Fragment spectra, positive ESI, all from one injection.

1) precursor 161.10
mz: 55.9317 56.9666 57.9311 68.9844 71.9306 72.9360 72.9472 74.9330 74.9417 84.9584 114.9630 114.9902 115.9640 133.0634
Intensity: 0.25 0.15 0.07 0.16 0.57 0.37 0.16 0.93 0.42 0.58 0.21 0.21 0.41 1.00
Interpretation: Reads as inorganic or metal-containing ion. This scan alone may not settle the call. Confidence 0.78. RT = 9.2 min

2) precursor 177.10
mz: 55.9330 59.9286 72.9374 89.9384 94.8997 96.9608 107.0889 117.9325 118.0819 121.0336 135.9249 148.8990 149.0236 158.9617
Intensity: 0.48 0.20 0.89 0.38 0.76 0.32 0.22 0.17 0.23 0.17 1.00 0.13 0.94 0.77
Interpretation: Reads as inorganic or metal-containing ion. This scan alone may not settle the call. Confidence 0.78. RT = 9.2 min

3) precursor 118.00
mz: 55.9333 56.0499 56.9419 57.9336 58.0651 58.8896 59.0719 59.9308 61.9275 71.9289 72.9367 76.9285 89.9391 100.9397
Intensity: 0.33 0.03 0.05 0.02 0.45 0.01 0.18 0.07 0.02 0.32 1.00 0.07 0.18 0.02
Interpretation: Reads as inorganic or metal-containing ion. Confidence 0.80. RT = 9.2 min

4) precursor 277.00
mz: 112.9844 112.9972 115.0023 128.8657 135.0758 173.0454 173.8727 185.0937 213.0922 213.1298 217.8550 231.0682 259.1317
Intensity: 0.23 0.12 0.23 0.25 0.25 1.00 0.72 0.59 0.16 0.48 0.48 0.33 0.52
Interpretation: Reads as inorganic or metal-containing ion. This scan alone may not settle the call. Confidence 0.78. RT = 9.2 min

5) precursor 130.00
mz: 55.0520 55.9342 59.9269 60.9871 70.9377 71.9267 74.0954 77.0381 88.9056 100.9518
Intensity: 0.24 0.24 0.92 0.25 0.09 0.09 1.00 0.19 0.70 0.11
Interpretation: Reads as inorganic or metal-containing ion. This scan alone may not settle the call. Confidence 0.78. RT = 9.2 min

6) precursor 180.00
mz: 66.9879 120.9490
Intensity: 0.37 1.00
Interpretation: Reads as inorganic or metal-containing ion. This scan alone may not settle the call. Confidence 0.78. RT = 9.2 min

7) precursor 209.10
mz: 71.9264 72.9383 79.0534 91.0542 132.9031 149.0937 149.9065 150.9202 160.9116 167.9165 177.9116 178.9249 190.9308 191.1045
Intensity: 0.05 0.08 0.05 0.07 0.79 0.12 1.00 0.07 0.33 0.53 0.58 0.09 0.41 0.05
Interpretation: Reads as inorganic or metal-containing ion. Confidence 0.80. RT = 9.2 min

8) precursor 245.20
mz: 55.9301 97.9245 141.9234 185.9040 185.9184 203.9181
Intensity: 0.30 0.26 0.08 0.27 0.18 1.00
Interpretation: Reads as inorganic or metal-containing ion. Confidence 0.80. RT = 9.2 min

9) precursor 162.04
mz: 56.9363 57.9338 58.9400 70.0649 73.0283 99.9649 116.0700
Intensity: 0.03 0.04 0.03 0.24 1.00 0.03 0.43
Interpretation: No confident formula. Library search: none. RT = 9.2 min

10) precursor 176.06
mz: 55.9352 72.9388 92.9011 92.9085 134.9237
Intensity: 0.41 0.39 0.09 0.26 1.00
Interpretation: Reads as inorganic or metal-containing ion. This scan alone may not settle the call. Confidence 0.78. RT = 9.2 min

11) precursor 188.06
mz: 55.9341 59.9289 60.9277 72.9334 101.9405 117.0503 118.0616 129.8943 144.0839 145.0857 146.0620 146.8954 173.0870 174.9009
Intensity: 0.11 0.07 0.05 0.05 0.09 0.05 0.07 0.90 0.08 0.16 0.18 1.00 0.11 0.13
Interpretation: Reads as inorganic or metal-containing ion. This scan alone may not settle the call. Confidence 0.78. RT = 9.2 min

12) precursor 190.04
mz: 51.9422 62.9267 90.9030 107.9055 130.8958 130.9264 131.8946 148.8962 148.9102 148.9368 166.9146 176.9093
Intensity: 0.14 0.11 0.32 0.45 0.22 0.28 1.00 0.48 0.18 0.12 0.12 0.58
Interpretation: Reads as inorganic or metal-containing ion. Confidence 0.80. RT = 9.2 min

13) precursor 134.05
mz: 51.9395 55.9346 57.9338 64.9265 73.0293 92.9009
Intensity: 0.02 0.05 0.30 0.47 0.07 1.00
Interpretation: Reads as inorganic or metal-containing ion. Confidence 0.80. RT = 9.2 min

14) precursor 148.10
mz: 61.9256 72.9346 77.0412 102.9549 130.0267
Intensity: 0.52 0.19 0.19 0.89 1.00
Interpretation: Reads as inorganic or metal-containing ion. This scan alone may not settle the call. Confidence 0.78. RT = 9.2 min

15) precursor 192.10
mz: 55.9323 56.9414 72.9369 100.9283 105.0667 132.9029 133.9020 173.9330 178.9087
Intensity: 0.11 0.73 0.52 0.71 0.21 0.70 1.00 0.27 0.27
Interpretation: Reads as inorganic or metal-containing ion. Confidence 0.80. RT = 9.2 min

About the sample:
Organism or sample type: Mus musculus
Instrument: ABI Sciex 5600 TripleTOF
Study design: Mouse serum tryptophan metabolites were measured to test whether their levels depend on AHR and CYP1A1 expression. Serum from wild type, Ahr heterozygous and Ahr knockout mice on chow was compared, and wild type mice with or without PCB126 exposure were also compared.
Genotype: wild type
Material: serum
Treatment: PCB126
Sample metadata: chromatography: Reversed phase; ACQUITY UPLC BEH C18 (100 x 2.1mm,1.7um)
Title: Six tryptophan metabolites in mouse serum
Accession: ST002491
